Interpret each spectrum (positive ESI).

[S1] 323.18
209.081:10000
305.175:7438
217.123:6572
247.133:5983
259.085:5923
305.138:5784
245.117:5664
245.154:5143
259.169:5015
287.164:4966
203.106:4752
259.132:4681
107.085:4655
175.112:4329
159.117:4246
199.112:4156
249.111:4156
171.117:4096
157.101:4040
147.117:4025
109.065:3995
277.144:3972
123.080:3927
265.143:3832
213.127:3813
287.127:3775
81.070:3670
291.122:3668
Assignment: Probably not a sample metabolite as such: calcium adduct ion, CaC13H33NO3S+. (p = 0.51). Elutes at 7.1 min.

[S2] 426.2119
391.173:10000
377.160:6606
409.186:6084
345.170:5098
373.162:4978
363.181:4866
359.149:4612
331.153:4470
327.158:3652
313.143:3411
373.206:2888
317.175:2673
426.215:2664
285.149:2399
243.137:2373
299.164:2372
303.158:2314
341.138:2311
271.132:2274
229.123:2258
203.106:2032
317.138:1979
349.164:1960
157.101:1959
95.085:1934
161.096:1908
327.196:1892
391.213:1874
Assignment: Low-mass fragments fit 157.101 C12H13+, 95.085 C7H11+. Elutes at 7.1 min.

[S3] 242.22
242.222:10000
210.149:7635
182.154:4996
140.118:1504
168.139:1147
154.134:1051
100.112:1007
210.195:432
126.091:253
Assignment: Not annotated. Elutes at 7.1 min.

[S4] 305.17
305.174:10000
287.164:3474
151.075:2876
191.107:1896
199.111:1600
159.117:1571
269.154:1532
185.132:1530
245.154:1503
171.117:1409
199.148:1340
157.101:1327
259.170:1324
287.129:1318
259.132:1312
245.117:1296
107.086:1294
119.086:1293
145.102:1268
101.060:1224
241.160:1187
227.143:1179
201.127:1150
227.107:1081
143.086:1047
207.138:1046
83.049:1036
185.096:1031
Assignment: Probably not a sample metabolite as such: calcium adduct ion, CaC13H31NO2S+. (p = 0.53). Elutes at 7.1 min.

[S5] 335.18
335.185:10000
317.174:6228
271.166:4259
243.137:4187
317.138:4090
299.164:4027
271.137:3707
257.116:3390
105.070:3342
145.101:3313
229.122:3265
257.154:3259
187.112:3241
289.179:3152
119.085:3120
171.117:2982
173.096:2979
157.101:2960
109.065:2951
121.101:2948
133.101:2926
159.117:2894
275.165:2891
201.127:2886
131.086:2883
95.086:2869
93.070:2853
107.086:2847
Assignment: Probably not a sample metabolite as such: calcium adduct ion, CaC14H33NO3S+. (p = 0.58). Elutes at 7.1 min.

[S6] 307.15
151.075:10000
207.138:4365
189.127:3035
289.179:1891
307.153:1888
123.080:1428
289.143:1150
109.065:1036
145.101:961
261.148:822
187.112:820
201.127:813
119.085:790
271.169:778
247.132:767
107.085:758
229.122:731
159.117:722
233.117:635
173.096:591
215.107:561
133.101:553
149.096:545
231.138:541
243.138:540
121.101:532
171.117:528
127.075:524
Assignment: Low-mass fragments fit 171.117 C13H15+, 149.096 C10H13O+, 145.101 C11H13+, 133.101 C10H13+, 127.075 C7H11O2+, 123.080 C8H11O+, 121.101 C9H13+, 119.085 C9H11+, 109.065 C7H9O+, 107.085 C8H11+. Elutes at 7.2 min.

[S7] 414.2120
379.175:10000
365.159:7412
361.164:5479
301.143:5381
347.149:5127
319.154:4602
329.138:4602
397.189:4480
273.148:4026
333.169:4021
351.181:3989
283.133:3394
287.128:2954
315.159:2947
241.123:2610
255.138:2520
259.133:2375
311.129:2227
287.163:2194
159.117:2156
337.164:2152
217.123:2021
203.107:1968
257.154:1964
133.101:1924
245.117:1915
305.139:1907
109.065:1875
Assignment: Low-mass fragments fit 159.117 C12H15+, 133.101 C10H13+, 109.065 C7H9O+. Elutes at 7.2 min.

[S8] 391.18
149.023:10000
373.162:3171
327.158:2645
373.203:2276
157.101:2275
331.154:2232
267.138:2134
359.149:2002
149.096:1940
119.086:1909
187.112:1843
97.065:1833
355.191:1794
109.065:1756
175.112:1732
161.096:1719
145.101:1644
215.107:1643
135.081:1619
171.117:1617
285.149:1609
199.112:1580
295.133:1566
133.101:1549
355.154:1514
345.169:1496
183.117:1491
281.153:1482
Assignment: Low-mass fragments fit 171.117 C13H15+, 157.101 C12H13+, 149.096 C10H13O+, 145.101 C11H13+, 135.081 C9H11O+, 133.101 C10H13+, 119.086 C9H11+, 109.065 C7H9O+, 97.065 C6H9O+. Elutes at 7.2 min.

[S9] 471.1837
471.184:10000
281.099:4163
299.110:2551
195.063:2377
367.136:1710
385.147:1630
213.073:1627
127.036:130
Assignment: No confident match or formula. Elutes at 7.2 min.

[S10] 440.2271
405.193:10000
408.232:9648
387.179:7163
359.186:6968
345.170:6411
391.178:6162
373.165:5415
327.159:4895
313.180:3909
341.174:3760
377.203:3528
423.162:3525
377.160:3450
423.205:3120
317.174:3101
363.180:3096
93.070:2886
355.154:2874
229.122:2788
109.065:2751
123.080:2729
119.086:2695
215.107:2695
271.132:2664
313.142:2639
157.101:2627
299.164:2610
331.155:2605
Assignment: Low-mass fragments fit 157.101 C12H13+, 123.080 C8H11O+, 119.086 C9H11+, 109.065 C7H9O+, 93.070 C7H9+. Elutes at 7.2 min.

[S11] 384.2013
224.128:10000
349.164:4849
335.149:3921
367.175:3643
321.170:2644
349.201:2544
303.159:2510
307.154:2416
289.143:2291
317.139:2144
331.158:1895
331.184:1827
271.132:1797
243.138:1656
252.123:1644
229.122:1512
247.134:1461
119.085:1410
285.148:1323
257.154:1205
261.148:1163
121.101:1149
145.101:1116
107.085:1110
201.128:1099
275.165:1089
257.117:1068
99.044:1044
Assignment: Low-mass fragments fit 145.101 C11H13+, 121.101 C9H13+, 119.085 C9H11+, 107.085 C8H11+, 99.044 C5H7O2+. Elutes at 7.2 min.

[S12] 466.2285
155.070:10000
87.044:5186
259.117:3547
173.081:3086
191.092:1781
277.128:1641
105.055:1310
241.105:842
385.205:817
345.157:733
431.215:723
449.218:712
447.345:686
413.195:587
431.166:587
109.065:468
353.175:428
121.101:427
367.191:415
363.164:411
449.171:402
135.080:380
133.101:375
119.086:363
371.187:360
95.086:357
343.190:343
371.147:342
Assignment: Low-mass fragments fit 155.070 C8H11O3+, 105.055 C4H9O3+, 87.044 C4H7O2+. Elutes at 7.2 min.

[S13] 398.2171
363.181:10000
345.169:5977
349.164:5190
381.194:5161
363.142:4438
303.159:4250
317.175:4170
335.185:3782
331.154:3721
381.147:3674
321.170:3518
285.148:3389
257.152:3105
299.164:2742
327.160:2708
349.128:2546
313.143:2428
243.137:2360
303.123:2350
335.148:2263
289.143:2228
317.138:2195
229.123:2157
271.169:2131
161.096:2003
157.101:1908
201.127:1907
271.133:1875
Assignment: Low-mass fragments fit 157.101 C12H13+. Elutes at 7.3 min.

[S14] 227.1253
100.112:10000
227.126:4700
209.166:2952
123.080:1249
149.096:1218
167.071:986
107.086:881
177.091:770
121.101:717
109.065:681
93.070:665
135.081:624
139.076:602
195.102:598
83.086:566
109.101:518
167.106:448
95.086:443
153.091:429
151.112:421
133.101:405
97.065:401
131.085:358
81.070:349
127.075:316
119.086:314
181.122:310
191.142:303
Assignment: Low-mass fragments fit 167.071 C9H11O3+, 83.086 C6H11+. Elutes at 7.3 min.

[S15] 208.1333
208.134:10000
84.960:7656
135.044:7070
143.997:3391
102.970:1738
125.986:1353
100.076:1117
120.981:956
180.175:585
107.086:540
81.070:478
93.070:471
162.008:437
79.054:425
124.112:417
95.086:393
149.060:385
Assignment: Low-mass fragments fit 124.112 C8H14N+, 107.086 C8H11+, 100.076 C5H10NO+, 95.086 C7H11+, 93.070 C7H9+, 81.070 C6H9+, 79.054 C6H7+. Elutes at 7.3 min.

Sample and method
Source given for the study: environmental samples
Instrument: Q Exactive
Study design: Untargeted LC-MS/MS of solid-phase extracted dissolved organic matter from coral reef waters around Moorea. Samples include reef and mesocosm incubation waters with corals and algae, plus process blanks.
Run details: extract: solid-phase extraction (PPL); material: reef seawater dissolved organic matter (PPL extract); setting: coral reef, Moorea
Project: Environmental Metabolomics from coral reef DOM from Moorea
